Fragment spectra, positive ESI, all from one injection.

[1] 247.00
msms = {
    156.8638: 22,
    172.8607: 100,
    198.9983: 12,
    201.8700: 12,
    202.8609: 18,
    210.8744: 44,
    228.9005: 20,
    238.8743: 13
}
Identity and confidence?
Reads as inorganic or metal-containing ion. A better scan would help confirm this. Retention 0.3 min.

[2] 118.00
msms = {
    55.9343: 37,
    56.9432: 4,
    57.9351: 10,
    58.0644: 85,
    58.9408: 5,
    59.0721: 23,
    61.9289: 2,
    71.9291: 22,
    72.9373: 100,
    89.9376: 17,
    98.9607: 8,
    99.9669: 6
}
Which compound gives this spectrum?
Reads as inorganic or metal-containing ion. Retention 0.3 min.

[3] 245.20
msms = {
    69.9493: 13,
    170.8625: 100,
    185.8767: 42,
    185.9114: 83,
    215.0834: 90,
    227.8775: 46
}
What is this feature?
Reads as inorganic or metal-containing ion. A better scan would help confirm this. Retention 0.3 min.

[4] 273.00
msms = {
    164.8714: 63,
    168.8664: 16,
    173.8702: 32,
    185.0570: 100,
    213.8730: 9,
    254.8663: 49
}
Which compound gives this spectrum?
Reads as inorganic or metal-containing ion. A better scan would help confirm this. Retention 0.3 min.

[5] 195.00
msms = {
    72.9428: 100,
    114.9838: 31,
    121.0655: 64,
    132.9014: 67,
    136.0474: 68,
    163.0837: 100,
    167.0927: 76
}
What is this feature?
Reads as inorganic or metal-containing ion. A better scan would help confirm this. Retention 0.3 min.

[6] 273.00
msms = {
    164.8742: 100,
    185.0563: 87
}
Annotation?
Reads as inorganic or metal-containing ion. A better scan would help confirm this. Retention 0.3 min.

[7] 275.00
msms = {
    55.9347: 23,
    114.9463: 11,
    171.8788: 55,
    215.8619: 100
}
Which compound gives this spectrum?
Reads as inorganic or metal-containing ion. A better scan would help confirm this. Retention 0.3 min.

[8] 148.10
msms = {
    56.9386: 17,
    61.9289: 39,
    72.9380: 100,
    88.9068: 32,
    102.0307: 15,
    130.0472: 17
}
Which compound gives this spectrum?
Reads as inorganic or metal-containing ion. A better scan would help confirm this. Retention 0.3 min.

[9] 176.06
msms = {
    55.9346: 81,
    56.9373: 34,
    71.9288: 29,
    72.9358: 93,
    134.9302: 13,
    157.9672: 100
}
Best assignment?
Reads as inorganic or metal-containing ion. Retention 0.4 min.

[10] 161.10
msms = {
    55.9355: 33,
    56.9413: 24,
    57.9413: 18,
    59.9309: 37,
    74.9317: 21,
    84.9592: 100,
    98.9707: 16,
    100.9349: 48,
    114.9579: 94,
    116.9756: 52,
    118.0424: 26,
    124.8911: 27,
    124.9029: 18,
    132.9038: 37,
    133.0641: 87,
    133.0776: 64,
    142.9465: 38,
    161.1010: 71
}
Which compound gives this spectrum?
Reads as inorganic or metal-containing ion. A better scan would help confirm this. Retention 0.3 min.

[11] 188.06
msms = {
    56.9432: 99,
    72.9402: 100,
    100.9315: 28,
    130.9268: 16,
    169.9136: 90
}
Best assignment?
Reads as inorganic or metal-containing ion. A better scan would help confirm this. Retention 0.3 min.

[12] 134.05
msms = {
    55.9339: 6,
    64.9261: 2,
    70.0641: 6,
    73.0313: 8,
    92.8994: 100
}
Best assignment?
Reads as inorganic or metal-containing ion. A better scan would help confirm this. Retention 0.3 min.

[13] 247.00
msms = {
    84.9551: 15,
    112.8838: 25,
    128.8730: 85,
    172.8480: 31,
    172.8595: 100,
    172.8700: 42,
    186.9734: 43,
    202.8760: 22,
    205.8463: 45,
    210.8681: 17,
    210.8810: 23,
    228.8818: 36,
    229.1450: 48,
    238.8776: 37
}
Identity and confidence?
Reads as inorganic or metal-containing ion. A better scan would help confirm this. Retention 0.3 min.

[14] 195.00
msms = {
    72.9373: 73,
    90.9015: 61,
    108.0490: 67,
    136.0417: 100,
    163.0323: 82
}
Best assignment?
Reads as inorganic or metal-containing ion. A better scan would help confirm this. Retention 0.3 min.

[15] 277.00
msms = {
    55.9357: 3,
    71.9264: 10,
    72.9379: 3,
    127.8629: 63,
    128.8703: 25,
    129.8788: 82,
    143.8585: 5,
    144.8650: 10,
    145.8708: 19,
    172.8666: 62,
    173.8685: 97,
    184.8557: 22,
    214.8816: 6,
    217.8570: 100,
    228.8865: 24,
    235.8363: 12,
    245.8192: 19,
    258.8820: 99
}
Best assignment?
Reads as inorganic or metal-containing ion. Retention 0.3 min.

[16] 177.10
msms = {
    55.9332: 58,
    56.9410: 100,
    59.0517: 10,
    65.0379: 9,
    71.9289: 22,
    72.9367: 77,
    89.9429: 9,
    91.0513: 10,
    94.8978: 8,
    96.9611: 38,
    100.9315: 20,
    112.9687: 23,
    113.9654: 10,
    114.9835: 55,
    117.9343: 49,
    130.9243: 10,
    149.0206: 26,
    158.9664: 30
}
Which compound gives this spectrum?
Reads as inorganic or metal-containing ion. The spectrum may be mixed. Retention 0.3 min.

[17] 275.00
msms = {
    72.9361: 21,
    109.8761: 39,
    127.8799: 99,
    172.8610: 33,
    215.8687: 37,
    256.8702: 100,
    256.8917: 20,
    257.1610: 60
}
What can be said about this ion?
Reads as inorganic or metal-containing ion. A better scan would help confirm this. Retention 0.3 min.

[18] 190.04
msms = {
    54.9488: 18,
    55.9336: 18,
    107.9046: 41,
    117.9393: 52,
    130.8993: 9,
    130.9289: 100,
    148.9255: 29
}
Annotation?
Reads as inorganic or metal-containing ion. A better scan would help confirm this. Retention 0.3 min.

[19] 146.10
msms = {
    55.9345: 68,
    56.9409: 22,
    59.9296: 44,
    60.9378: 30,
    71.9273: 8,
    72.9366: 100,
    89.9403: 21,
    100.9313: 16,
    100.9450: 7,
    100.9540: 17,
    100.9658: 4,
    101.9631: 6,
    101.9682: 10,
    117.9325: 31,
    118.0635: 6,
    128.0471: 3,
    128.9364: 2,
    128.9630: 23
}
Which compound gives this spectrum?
Reads as inorganic or metal-containing ion. Retention 0.3 min.

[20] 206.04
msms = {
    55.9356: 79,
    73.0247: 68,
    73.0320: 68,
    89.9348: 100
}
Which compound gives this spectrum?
Reads as inorganic or metal-containing ion. A better scan would help confirm this. Retention 0.3 min.

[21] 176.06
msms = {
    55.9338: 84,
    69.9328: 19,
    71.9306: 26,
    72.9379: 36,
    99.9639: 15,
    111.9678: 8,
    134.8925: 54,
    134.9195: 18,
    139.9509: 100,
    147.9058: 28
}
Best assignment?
Reads as inorganic or metal-containing ion. A better scan would help confirm this. Retention 0.3 min.

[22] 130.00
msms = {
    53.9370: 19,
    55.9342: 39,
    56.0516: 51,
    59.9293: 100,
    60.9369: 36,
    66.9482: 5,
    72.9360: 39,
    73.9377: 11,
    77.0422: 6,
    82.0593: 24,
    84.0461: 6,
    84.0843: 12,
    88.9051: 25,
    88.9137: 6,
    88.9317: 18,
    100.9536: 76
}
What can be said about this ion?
Reads as inorganic or metal-containing ion. Retention 0.3 min.

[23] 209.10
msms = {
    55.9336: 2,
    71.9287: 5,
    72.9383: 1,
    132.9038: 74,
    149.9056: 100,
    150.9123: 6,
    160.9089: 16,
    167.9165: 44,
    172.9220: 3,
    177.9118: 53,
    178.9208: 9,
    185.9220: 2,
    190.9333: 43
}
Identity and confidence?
Reads as inorganic or metal-containing ion. Retention 0.3 min.

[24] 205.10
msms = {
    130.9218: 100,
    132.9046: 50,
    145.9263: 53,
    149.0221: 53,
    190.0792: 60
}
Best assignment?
Reads as inorganic or metal-containing ion. A better scan would help confirm this. Retention 0.3 min.

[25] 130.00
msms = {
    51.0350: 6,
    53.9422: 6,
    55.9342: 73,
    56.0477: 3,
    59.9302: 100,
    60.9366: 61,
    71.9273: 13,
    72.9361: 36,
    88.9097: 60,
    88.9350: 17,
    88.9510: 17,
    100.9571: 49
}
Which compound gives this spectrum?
Reads as inorganic or metal-containing ion. Retention 0.3 min.

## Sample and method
Organism: Mus musculus
MS platform: ABI Sciex 5600 TripleTOF
Preparation in this study: Serum extracted with 4 volumes cold methanol with deuterated internal standards, dried, redissolved in 10% acetonitrile; reversed-phase UPLC BEH C18, ABI Sciex 5600 TripleTOF.
Material: serum
Genotype: Ahr heterozygous (Ahr+/-)
Treatment: none (chow diet)
Run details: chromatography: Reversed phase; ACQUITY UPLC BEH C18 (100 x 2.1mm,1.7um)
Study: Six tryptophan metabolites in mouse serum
